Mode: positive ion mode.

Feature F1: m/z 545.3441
545.3463	100	precursor
59.0497	34	C3H7O+
131.0704	28	C6H11O3+
117.0910	8	C6H13O2+
504.3120	4
527.3358	4	C30H48NaO6+ (loss of H2O)
334.7421	3
132.0735	2
317.1807	2
249.7283	2
102.8565	2
86.0265	2
72.0808	2
Result: Ion formula probably C30H50NaO7+. A better scan would help confirm this. It comes off at 4.4 min.

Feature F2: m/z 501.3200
59.0497	100	C3H7O+
131.0705	74	C6H11O3+
501.3172	34	precursor
103.0755	12	C5H11O2+
123.0802	8	C8H11O+
175.1113	8	C12H15O+
159.1168	8	C12H15+
107.0860	7	C8H11+
117.0917	7	C6H13O2+
121.1008	6	C9H13+
139.0574	6
60.0529	6
217.0500	5	C12H9O4+
81.0702	5	C6H9+
Result: Ion formula probably C28H46NaO6+. A better scan would help confirm this. It comes off at 4.3 min.

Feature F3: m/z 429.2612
429.2589	100	precursor
159.1170	18	C12H15+
95.0858	16	C7H11+
81.0701	10	C6H9+
121.1013	8	C9H13+
133.1015	8	C10H13+
411.2912	7
412.2242	7
119.0864	6	C9H11+
135.1171	6	C10H15+
109.1013	6	C8H13+
173.1326	5	C13H17+
185.1322	5	C14H17+
171.1178	5	C13H15+
Result: Ion formula probably C24H38NaO5+. It comes off at 4.4 min.

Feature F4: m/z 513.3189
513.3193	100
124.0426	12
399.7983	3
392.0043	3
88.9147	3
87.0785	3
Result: Ion formula probably C29H46NaO6+. This ion alone may not settle the call. It comes off at 4.3 min.

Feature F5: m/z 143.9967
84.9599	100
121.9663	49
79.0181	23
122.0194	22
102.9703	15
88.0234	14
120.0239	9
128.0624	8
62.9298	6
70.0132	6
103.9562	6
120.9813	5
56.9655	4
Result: Reads as inorganic or metal-containing ion. It comes off at 4.4 min.

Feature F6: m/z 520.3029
520.3073	100	precursor
456.3089	35	C26H43NNaO4+ (loss of CH4OS)
289.1786	3
81.0701	2	C6H9+
457.3107	2
95.0859	2	C7H11+
148.0040	2
357.2397	2	C21H34NaO3+
159.1173	2	C12H15+
161.1323	2	C12H17+
502.3299	2
144.0900	2
107.0859	1
78.0082	1
Result: Likely formula C27H47NO5S ([M+Na]+, ion C27H47NNaO5S+). Class: Steroids and steroid derivatives. It comes off at 4.3 min.

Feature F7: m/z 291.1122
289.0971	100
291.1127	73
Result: Ion formula probably C18H15N2O2+. A better scan would help confirm this. It comes off at 4.4 min.

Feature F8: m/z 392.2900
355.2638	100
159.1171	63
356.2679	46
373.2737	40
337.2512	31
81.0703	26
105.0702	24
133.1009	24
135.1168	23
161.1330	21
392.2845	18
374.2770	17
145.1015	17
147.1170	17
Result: Tentatively 12-Ketolithocholic acid, CC(CCC(=O)O)C1CCC2C3CCC4CC(O)CCC4(C)C3CC(=O)C12C or a related isomer (C24H38O4, [M+H]+). What was isolated is the M+1 isotope of that ion. It comes off at 4.4 min.

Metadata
Sample origin: Rattus norvegicus
Acquired on: Q Exactive
Preparation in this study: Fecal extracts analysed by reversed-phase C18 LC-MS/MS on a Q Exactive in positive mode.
Treatment: control diet
Material: feces
Data set: ONR Primary - Rat - fecal
